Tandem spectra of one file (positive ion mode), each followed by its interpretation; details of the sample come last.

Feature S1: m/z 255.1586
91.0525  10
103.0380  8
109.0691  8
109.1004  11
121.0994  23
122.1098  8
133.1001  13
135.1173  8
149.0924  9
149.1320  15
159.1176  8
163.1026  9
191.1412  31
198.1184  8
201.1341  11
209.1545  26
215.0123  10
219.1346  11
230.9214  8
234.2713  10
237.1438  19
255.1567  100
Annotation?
Composition C14H23O4+; not identified further. tR 2.2 min.

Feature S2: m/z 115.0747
90.9489  6
97.0134  5
97.0647  58 = C6H9O+ (loss of H2O)
115.0741  100 = precursor
Which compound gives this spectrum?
Ion C6H11O2+, likely [M+H]+ of C6H10O2; structure open. tR 1.1 min.
Ranked candidates for C6H10O2 [M+H]+: Gamma-Caprolactone, CCC1CCC(=O)O1: 0.30 | none of these: 0.70

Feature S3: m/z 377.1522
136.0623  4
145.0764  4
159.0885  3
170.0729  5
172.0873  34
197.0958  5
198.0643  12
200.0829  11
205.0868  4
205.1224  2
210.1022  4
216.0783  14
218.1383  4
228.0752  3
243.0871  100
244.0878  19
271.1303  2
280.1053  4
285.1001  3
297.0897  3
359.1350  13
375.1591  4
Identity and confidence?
Formula candidates: C19H25N2O4S+, score 0.33. tR 2.5 min.

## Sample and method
Source: Homo sapiens
MS platform: maXis impact HD
Material: stool (fecal swab)
Method: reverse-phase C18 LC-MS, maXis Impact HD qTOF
Extract: 90% ethanol-water
Study: American Gut Phase 1 - Metabolomics
Tags: human, stool, fecal, metabolome
